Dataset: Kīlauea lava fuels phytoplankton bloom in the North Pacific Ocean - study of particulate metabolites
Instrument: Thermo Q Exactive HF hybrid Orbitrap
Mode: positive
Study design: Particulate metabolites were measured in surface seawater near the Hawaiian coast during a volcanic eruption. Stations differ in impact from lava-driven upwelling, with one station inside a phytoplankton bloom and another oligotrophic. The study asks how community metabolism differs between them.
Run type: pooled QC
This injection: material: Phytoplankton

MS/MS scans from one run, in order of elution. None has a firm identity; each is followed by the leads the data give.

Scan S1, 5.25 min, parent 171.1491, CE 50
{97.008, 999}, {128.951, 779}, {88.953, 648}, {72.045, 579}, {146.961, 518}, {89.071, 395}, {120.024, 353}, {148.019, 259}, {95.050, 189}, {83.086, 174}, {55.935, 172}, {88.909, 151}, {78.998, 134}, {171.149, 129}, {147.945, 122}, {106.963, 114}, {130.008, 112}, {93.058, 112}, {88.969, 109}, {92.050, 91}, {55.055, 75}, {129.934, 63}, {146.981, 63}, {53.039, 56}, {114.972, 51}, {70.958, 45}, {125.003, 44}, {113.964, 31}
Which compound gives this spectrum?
Best ion formula, uncertain: C9H19N2O+. Some main peaks are unassigned, so the spectrum may be mixed. The spectrum may be mixed.

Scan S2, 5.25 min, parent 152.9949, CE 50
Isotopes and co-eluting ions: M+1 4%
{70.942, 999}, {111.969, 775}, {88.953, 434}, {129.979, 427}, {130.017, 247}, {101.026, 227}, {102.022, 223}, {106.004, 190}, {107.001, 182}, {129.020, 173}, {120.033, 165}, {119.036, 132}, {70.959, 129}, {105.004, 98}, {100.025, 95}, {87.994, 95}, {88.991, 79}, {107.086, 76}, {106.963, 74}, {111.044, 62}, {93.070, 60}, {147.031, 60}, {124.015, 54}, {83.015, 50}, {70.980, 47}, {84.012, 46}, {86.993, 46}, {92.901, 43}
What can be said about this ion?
Likely inorganic or metal-containing ion. This scan alone may not settle the call. Estimated probability 0.78.

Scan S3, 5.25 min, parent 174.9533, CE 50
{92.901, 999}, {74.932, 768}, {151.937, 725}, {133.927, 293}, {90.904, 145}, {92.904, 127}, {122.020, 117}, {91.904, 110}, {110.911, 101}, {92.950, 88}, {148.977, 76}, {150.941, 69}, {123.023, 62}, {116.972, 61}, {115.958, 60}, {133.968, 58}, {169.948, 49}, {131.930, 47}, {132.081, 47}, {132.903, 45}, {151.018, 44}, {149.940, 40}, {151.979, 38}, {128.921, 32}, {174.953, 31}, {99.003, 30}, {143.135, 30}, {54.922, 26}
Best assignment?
Likely inorganic or metal-containing ion. Estimated probability 0.80. The spectrum may be mixed.

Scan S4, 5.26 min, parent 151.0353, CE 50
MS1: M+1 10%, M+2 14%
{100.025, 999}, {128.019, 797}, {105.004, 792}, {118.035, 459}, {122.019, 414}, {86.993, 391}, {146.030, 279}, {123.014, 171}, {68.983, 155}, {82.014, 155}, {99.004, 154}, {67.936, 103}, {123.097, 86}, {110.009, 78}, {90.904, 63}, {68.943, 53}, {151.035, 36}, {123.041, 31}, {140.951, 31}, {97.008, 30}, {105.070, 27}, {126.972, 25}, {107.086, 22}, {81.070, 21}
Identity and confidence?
Likely magnesium adduct ion: MgC5H7N2O2+. Estimated probability 0.69.

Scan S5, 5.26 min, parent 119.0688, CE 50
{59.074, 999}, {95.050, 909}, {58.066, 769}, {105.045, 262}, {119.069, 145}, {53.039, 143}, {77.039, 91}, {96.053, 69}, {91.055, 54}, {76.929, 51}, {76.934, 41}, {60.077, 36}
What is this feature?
Ion formula C8H8N+; adduct and structure open. The selected precursor is its M+1 isotope peak. The spectrum may be mixed.

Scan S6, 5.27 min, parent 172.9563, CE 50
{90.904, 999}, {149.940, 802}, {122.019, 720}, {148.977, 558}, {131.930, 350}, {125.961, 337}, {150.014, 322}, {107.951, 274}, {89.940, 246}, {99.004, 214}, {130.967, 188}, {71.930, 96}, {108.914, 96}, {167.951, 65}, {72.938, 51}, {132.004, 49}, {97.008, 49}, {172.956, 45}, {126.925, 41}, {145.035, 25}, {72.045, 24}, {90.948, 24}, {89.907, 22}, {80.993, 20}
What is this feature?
Likely inorganic or metal-containing ion. Estimated probability 0.80. The spectrum may be mixed.

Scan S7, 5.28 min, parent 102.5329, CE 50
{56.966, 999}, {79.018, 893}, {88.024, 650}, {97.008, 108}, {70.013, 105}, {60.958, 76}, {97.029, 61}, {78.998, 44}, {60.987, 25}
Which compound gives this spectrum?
Unknown. The spectrum may be mixed.

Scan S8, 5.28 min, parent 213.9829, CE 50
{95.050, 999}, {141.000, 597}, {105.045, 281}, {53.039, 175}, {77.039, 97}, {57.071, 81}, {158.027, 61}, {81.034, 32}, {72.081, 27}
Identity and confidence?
No confident match or formula. The spectrum may be mixed.

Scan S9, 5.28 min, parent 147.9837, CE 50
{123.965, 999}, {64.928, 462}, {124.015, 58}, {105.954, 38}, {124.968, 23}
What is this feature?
Likely inorganic or metal-containing ion. Estimated probability 0.80. The spectrum may be mixed.

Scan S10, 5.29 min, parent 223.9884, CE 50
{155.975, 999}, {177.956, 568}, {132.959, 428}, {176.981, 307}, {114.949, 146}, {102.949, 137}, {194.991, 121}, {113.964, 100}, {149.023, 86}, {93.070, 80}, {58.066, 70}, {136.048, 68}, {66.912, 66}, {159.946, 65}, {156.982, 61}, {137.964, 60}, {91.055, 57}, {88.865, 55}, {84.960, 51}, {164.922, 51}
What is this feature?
Likely inorganic or metal-containing ion. Estimated probability 0.80.

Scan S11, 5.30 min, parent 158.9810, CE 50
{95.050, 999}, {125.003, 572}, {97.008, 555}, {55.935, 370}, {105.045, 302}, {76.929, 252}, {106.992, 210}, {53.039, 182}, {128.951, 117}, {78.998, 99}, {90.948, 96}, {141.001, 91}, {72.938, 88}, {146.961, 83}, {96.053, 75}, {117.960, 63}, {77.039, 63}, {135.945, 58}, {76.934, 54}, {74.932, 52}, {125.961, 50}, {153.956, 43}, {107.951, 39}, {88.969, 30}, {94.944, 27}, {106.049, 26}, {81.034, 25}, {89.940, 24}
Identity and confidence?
No confident match or formula. The spectrum may be mixed.

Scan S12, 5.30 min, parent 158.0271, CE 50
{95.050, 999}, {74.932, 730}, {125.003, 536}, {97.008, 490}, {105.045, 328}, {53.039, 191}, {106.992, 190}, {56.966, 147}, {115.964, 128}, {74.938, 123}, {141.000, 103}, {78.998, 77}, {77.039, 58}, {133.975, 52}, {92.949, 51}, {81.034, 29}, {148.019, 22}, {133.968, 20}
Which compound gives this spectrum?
Ion formula C6H8NO2S+; adduct and structure open. Some main peaks are unassigned, so the spectrum may be mixed. The spectrum may be mixed.

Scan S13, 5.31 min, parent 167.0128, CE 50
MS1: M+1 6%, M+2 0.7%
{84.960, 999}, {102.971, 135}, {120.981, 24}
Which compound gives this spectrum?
Likely calcium adduct ion: CaC5H7N2O2+. Estimated probability 0.83.

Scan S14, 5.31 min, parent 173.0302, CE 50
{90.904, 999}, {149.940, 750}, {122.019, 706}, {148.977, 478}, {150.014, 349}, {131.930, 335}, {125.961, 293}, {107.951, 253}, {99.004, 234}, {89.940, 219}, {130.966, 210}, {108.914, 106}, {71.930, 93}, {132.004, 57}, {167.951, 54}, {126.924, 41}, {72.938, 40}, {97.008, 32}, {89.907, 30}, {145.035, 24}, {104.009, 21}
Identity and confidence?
Likely inorganic or metal-containing ion. Estimated probability 0.80. The spectrum may be mixed.

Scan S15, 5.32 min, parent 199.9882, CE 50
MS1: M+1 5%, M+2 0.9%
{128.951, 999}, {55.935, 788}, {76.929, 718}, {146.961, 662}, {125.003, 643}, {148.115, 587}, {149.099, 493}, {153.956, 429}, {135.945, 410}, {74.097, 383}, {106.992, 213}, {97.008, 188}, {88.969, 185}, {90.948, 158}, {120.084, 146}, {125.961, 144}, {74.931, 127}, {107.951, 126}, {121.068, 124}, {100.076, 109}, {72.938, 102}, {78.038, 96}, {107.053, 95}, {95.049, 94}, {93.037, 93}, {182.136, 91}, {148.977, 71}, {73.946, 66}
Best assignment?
Likely iron adduct ion: FeC5H8N2O3+. This scan alone may not settle the call. Estimated probability 0.93.

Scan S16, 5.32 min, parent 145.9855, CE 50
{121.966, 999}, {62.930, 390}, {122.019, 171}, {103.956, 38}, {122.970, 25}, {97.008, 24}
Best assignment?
Likely inorganic or metal-containing ion. Estimated probability 0.80.

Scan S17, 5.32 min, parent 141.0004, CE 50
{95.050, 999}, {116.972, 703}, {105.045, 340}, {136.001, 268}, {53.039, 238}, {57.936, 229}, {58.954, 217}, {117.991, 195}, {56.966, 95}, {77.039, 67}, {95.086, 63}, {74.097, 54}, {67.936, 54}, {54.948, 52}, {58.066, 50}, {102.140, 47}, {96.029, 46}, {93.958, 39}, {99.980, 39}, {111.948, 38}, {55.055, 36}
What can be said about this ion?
Ion formula C6H5O2S+; adduct and structure open. May be an in-source fragment. Some main peaks are unassigned, so the spectrum may be mixed. The spectrum may be mixed.

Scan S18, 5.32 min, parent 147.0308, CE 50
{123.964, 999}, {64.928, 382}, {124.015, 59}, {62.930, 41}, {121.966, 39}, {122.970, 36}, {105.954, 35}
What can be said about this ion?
Likely inorganic or metal-containing ion. Estimated probability 0.80. The spectrum may be mixed.

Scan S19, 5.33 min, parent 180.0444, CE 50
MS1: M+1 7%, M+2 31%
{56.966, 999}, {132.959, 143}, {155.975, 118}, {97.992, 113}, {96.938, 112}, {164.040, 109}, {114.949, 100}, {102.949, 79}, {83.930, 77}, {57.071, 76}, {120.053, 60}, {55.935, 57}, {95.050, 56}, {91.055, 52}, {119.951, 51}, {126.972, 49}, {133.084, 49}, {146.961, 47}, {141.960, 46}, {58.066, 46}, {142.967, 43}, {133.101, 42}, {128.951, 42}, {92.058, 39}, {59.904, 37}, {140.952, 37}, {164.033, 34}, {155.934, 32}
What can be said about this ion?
Unassigned.
